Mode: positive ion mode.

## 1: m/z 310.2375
126.0544 (4) = C6H8NO2+ loss of C12H24O
128.0698 (5) = C6H10NO2+ loss of C12H22O
140.0707 (12) = C7H10NO2+ loss of C11H22O
166.0860 (9) = C9H12NO2+ loss of C9H20O
310.2368 (100) = C18H32NO3+ precursor
Call: [M+H]+ of C18H31NO3; a weak lead is CCCCCCCCCCCC(=O)c1c(O)c(C)n(C)c1O or something close to it. Confidence 0.66. Elutes at 16.9 min.
Ranked candidates for C18H31NO3 [M+H]+: CCCCCCCCCCCC(=O)c1c(O)c(C)n(C)c1O (43%); 2-dodecanimidoyl-3,4-dihydroxycyclohex-2-en-1-one, CCCCCCCCCCCC(=N)C1=C(O)C(O)CCC1=O (3%); none of these (54%)

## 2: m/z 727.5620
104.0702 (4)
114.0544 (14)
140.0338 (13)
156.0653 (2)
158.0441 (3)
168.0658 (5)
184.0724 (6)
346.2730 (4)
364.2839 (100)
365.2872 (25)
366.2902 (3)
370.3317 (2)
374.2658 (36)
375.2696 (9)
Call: Possibly a dimer of the ion at 364.2839. Small ions: 140.0338 C6H6NO3+, 114.0544 C5H8NO2+. Elutes at 16.5 min.

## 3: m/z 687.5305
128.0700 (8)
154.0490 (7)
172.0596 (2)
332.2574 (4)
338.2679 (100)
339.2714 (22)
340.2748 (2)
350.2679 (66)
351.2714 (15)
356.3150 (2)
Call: Ion formula probably C39H76O7P+. This ion alone may not settle the call. Elutes at 15.8 min.

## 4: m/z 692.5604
85.1006 (4)
126.0542 (4)
184.0728 (15) = C5H15NO4P+
338.2688 (75) = C20H36NO3+
339.2719 (20)
340.2742 (3)
352.2839 (100) = C21H38NO3+
353.2877 (30)
354.2904 (4)
370.3324 (3)
537.5240 (16) = C35H69O3+ loss of C3H10NO4P
538.5271 (6)
549.4862 (4)
692.5585 (27) = C38H79NO7P+ precursor
Call: Ion formula probably C38H79NO7P+. A better scan would help confirm this. Confidence 0.60. Elutes at 16.6 min.

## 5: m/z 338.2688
69.0703 (2) = C5H9+
81.0698 (2) = C6H9+
83.0855 (5) = C6H11+
95.0854 (5) = C7H11+
97.1014 (4) = C7H13+
100.0750 (2) = C5H10NO+
109.1010 (3) = C8H13+
111.0801 (3) = C7H11O+
114.0550 (6) = C5H8NO2+
121.1008 (2) = C9H13+
124.0747 (2) = C7H10NO+
126.0546 (23) = C6H8NO2+
128.0699 (4) = C6H10NO2+
140.0705 (7) = C7H10NO2+ loss of C13H26O
152.0703 (11) = C8H10NO2+ loss of C12H26O
154.0497 (5) = C7H8NO3+ loss of C13H28
166.0857 (4) = C9H12NO2+ loss of C11H24O
303.3055 (3)
321.3149 (10)
322.3188 (2)
336.2537 (7)
338.2686 (100) = C20H36NO3+ precursor
Call: [M+H]+ of C20H35NO3; a weak lead is CCCCCCCCCCCCCC(=O)c1c(O)c(C)n(C)c1O or something close to it. Class: Organooxygen compounds. Confidence 0.57. Elutes at 17.8 min.
Ranked candidates for C20H35NO3 [M+H]+: CCCCCCCCCCCCCC(=O)c1c(O)c(C)n(C)c1O (24%); 3-(1-hydroxypentadecylidene)-1-methylpyrrolidine-2,4-dione, CCCCCCCCCCCCCCC(O)=C1C(=O)CN(C)C1=O (10%); CCC(C)CCCCCCCCCCC(O)=C1C(=O)CN(C)C1=O (6%); CC(C)CCCCCCCCCCCC(O)=C1C(=O)CN(C)C1=O (6%); none of these (54%)

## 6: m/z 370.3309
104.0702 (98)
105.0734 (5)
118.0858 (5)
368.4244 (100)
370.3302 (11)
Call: The ion is C22H44NO3+. Elutes at 16.8 min.

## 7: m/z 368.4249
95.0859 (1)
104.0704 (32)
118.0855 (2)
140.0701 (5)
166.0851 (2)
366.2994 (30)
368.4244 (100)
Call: Ion formula probably C25H54N+. Elutes at 16.9 min.

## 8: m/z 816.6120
124.9995 (2)
184.0727 (100) = C5H15NO4P+
185.0760 (6)
420.3444 (12)
421.3483 (3)
816.6105 (14) = C45H87NO9P+ precursor
Call: Ion formula probably C45H87NO9P+. This ion alone may not settle the call. Confidence 0.58. Elutes at 17.5 min.

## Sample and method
Source: Melophlus (sponge)
Study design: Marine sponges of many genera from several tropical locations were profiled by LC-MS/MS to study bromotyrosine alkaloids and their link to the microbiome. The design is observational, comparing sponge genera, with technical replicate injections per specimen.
Material: frozen sponge tissue
Method: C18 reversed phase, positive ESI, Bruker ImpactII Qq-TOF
Extract: dichloromethane-methanol (1:1)
Setting: Guam
Title: Mass spec data for marine sponges of disparate phylogeny
